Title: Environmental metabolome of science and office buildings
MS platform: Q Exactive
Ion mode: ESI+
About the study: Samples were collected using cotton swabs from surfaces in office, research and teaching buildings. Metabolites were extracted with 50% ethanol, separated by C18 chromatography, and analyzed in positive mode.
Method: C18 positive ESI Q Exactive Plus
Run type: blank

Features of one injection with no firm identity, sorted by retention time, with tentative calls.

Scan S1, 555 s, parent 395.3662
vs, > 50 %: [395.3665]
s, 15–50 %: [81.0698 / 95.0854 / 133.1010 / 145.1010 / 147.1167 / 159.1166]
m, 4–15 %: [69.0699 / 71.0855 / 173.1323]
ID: Likely formula C29H50O2 ([M+H-2H2O]+, ion C29H47+). Class: Steroids and steroid derivatives.
Peak assignments: m/z 395.3665 precursor; m/z 173.1323 C13H17+; m/z 159.1166 C12H15+; m/z 147.1167 C11H15+; m/z 145.1010 C11H13+; m/z 133.1010 C10H13+; m/z 95.0854 C7H11+; m/z 81.0698 C6H9+; m/z 71.0855 C5H11+; m/z 69.0699 C5H9+

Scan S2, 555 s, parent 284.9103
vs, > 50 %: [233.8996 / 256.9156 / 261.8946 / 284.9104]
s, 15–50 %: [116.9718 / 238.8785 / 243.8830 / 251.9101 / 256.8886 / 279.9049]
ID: Likely inorganic or metal-containing ion.

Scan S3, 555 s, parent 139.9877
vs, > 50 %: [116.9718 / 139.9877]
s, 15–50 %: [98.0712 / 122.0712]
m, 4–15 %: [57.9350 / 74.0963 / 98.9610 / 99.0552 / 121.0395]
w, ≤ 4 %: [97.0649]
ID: Unassigned.

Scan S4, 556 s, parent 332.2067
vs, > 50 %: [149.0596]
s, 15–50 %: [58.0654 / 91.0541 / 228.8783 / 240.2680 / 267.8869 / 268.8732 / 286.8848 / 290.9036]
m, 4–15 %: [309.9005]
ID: Ion formula probably C16H30NO6+. The call may need more than this one scan.
Peak assignments: m/z 149.0596 C9H9O2+; m/z 91.0541 C7H7+; m/z 58.0654 C3H8N+

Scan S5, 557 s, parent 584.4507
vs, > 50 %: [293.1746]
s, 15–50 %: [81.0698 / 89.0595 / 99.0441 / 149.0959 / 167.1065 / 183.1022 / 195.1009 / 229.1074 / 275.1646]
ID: Ion formula probably C33H62NO7+.
Peak assignments: m/z 293.1746 C17H25O4+; m/z 275.1646 C17H23O3+; m/z 229.1074 C11H17O5+; m/z 195.1009 C11H15O3+; m/z 183.1022 C10H15O3+; m/z 167.1065 C10H15O2+; m/z 149.0959 C10H13O+; m/z 99.0441 C5H7O2+; m/z 81.0698 C6H9+

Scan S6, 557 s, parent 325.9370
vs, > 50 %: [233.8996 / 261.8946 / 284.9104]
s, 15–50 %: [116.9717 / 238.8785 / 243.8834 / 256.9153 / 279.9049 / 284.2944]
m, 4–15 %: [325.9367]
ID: Likely inorganic or metal-containing ion.

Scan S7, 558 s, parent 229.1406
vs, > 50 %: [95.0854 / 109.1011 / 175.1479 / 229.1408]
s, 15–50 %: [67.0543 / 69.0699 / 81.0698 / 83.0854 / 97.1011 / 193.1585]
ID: Unassigned.

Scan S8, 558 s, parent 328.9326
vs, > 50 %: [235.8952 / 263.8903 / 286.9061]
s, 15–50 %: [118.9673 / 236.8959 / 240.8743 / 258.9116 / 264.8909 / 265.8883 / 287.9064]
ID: Likely inorganic or metal-containing ion.

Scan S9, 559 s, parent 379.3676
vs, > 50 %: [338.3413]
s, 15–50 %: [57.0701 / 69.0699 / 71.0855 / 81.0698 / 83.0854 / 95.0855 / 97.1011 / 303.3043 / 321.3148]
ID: Ranked ion formulas (unconfirmed): C24H47N2O+ (score 0.59, explains 95%). The first would be C24H46N2O as [M+H]+. Assuming C24H47N2O+: peaks explained: 338.3413 C22H44NO+, 321.3148 C22H41O+, 303.3043 C22H39+, 97.1011 C7H13+, 95.0855 C7H11+, 83.0854 C6H11+, 81.0698 C6H9+, 71.0855 C5H11+, 69.0699 C5H9+, 57.0701 C4H9+.

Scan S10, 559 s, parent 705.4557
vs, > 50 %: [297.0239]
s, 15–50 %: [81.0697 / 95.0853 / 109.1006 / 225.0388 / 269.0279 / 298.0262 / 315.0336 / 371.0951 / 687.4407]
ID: Ion formula probably C40H65O10+.
Peak assignments: m/z 315.0336 C12H11O10+; m/z 297.0239 C12H9O9+; m/z 225.0388 C10H9O6+; m/z 109.1006 C8H13+; m/z 95.0853 C7H11+; m/z 81.0697 C6H9+

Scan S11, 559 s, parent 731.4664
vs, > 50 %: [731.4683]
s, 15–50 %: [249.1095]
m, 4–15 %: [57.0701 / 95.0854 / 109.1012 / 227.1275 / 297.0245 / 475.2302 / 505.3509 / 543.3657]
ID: Low-mass fragments fit 109.1012 C8H13+, 95.0854 C7H11+, 57.0701 C4H9+.

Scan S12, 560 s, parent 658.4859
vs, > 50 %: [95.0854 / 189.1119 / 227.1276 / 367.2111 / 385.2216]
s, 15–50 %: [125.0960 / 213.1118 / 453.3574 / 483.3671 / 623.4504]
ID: Ion formula probably C36H68NO9+.
Peak assignments: m/z 623.4504 C36H63O8+ (H2O + NH3 lost); m/z 483.3671 C28H51O6+; m/z 453.3574 C27H49O5+; m/z 385.2216 C20H33O7+; m/z 227.1276 C12H19O4+; m/z 213.1118 C11H17O4+; m/z 189.1119 C9H17O4+; m/z 95.0854 C7H11+

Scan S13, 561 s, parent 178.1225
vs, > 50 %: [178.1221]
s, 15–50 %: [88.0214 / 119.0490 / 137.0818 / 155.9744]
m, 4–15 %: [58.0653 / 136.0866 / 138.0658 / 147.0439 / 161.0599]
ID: Likely formula C11H16NO ([M]+, ion C11H16NO+).

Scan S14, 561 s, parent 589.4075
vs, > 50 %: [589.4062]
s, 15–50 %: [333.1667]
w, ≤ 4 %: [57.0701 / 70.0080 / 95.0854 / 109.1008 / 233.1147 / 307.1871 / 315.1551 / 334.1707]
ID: Ion formula probably C33H58NaO7+. This ion alone may not settle the call.
Peak assignments: m/z 589.4062 precursor; m/z 333.1667 C17H26NaO5+; m/z 307.1871 C16H28NaO4+; m/z 233.1147 C12H18NaO3+

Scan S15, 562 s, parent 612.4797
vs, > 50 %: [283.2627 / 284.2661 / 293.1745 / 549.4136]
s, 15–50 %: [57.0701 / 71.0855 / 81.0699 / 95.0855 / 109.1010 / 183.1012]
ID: Likely formula C35H62O7 ([M+NH4]+, ion C35H66NO7+).
Peak assignments: m/z 549.4136 C33H57O6+ (C2H9NO lost); m/z 293.1745 C17H25O4+; m/z 283.2627 C18H35O2+; m/z 183.1012 C10H15O3+; m/z 109.1010 C8H13+; m/z 95.0855 C7H11+; m/z 81.0699 C6H9+; m/z 71.0855 C5H11+; m/z 57.0701 C4H9+
